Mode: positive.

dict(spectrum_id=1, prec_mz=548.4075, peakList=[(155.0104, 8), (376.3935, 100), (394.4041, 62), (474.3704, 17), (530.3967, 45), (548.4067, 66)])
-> Tentatively the lipid LPE O-24:2 (C29H58NO6P, [M+H]+). This spectrum alone may not be enough to confirm it. Eluted at 2342 s.
Fragment ions: 155.0104: C3H8O5P+ | 376.3935: C26H50N+ | 394.4041: C26H52NO+ | 474.3704: C26H53NO4P+ (loss of C3H6O2) | 530.3967: C29H57NO5P+ (loss of H2O) | 548.4067: C29H59NO6P+ (precursor)

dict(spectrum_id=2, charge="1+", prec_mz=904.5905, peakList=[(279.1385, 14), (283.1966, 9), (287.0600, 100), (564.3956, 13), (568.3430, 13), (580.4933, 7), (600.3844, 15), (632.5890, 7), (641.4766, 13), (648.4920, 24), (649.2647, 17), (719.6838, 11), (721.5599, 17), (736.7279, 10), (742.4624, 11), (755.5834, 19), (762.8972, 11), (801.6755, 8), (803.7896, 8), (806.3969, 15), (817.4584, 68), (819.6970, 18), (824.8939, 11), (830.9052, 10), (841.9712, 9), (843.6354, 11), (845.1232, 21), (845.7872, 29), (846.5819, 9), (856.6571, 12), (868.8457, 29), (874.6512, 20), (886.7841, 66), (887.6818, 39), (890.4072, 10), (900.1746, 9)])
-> Tentative composition C47H87NO13P+. Eluted at 2576 s.

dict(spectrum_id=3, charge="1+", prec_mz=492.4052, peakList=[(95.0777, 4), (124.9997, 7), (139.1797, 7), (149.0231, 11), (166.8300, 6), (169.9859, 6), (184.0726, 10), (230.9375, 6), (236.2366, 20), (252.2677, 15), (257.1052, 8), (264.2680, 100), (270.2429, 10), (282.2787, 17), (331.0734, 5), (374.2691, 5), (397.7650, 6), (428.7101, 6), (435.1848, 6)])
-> Tentative composition C30H54NO4+. This spectrum alone may not be enough to confirm it. Eluted at 2634 s.
Fragment ions: 149.0231: C8H5O3+ | 184.0726: C9H12O4+• | 236.2366: C16H30N+ | 252.2677: C17H34N+ | 264.2680: C18H34N+ | 270.2429: C16H32NO2+ | 282.2787: C18H36NO+

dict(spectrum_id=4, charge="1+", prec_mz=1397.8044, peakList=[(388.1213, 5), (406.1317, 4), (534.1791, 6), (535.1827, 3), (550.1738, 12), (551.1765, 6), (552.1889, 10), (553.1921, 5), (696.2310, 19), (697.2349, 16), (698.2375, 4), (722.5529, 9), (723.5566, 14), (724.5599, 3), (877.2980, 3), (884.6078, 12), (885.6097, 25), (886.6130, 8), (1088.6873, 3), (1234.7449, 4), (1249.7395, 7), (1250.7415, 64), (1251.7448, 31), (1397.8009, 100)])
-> Tentatively CCCCCCCCCCCCCC=CC(O)C(COC1OC(CO)C(OC2OC(CO)C(O)C(OC3OC(CO)C(OC4OC(CO)C(O)C(O)C4OC4OC(C)C(O)C(O)C4O)C(O)C3NC(C)=O)C2O)C(O)C1O)NC(=O)CCCCCCCCCCCCCCC or a related isomer (C66H120N2O27, [M+Na]+). The selected precursor is its M+2 isotope peak. Eluted at 2611 s.

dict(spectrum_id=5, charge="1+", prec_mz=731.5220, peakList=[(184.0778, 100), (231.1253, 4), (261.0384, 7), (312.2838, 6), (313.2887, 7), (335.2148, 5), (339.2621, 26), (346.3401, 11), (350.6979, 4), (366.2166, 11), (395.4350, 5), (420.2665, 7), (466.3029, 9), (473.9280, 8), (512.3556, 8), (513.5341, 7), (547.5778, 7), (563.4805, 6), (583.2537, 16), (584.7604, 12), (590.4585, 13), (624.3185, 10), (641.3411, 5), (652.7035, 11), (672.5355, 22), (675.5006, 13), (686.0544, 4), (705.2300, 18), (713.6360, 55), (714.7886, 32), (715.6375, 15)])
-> Tentative composition C40H76O9P+. Some main peaks are unassigned, so the spectrum may be mixed. Eluted at 2677 s.

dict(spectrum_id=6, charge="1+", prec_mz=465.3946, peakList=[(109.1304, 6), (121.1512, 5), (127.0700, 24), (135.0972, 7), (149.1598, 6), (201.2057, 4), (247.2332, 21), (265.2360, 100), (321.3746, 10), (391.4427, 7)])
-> Ion formula C29H53O4+; adduct and structure open. A better scan would help confirm this. Eluted at 2653 s.

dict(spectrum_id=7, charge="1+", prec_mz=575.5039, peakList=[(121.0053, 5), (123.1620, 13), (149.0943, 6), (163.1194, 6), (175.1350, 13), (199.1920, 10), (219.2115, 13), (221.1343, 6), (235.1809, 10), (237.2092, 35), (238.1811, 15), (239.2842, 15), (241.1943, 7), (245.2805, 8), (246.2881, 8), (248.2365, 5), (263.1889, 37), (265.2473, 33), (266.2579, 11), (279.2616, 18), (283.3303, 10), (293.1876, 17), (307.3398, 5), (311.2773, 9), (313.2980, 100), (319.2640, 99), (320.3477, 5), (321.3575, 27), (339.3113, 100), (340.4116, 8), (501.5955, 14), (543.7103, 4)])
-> Tentative composition C37H67O4+. Eluted at 2449 s.

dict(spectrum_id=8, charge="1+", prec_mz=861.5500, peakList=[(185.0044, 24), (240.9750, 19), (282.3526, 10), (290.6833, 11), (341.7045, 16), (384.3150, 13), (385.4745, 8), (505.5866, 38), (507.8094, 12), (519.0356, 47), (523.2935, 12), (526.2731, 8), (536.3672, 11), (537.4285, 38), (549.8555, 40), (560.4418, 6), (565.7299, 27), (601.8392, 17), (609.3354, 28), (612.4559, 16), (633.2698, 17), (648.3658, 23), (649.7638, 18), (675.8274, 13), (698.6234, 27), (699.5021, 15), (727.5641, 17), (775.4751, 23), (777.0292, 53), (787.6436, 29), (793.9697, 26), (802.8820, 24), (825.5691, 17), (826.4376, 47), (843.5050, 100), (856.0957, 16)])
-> Tentative composition C45H82O13P+. Another ion of the same compound would help confirm this. Eluted at 2521 s.

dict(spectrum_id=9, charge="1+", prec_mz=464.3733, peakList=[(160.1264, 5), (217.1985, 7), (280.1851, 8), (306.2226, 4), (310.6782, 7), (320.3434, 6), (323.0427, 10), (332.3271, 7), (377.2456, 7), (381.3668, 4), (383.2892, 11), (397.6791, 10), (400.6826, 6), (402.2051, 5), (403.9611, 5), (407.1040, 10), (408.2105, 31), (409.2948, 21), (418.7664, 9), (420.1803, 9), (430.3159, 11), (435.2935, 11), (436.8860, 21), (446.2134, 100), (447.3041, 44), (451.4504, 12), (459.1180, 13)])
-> Tentative composition C28H50NO4+. Eluted at 2505 s.

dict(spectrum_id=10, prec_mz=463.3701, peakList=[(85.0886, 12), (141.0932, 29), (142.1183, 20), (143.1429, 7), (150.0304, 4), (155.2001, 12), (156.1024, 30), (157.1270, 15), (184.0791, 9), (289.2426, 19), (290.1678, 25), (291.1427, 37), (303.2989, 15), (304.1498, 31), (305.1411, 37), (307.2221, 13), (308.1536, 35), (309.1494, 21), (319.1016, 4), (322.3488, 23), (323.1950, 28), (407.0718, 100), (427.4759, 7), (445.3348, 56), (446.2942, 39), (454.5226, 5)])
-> Small ions: 156.1024 C8H14NO2+, 143.1429 C9H19O+. Eluted at 2660 s.

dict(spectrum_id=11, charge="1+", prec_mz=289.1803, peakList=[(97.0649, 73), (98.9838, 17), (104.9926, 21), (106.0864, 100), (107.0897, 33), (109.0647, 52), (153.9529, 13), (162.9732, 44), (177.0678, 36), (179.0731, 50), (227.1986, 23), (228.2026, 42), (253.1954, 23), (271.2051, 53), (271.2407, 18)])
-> Tentative composition C18H25O3+. Another ion of the same compound would help confirm this. Eluted at 2396 s.

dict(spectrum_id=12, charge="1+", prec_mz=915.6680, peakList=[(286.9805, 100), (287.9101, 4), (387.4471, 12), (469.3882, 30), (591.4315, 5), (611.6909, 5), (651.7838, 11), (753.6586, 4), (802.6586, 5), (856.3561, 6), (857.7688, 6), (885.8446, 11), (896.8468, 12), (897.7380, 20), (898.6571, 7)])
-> Tentative composition C56H92NaO8+. Eluted at 2676 s.

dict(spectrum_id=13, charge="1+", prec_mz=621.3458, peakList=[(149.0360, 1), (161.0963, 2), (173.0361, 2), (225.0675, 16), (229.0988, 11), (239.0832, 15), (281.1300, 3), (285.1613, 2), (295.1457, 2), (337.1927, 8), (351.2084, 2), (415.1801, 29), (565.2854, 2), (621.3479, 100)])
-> Candidate ion formulas, none certain: C34H55O6P2+ 0.29. Eluted at 2382 s.

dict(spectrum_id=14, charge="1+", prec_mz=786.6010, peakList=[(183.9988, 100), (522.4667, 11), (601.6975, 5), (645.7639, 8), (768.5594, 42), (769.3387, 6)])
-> Tentative composition C44H85NO8P+. Eluted at 2392 s.

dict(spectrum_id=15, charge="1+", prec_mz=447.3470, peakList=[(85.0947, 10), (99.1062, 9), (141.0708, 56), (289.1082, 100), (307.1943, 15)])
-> Tentative composition C28H47O4+. A better scan would help confirm this. Some main peaks are unassigned, so the spectrum may be mixed. Eluted at 2560 s.

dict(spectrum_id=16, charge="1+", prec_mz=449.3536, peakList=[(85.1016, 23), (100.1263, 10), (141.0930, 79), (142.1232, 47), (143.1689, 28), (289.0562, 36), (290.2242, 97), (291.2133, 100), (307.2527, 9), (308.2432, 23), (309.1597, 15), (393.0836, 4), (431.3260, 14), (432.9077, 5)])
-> Small ions: 142.1232 C8H16NO+, 85.1016 C6H13+. Eluted at 2522 s.

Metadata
Organism or sample type: Homo sapiens
MS platform: LTQ Orbitrap Velos
Study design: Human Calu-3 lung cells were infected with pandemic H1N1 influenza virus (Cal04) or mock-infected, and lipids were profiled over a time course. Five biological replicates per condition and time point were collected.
Sample: method: lipidomics LC-MS/MS, positive mode, C18 column, LTQ Orbitrap Velos; extract: MPLEx chloroform/methanol, organic phase (lipids); time: 36 h; strain: Calu-3; treatment: mock infection; material: cultured lung cells, lipid extract
Study: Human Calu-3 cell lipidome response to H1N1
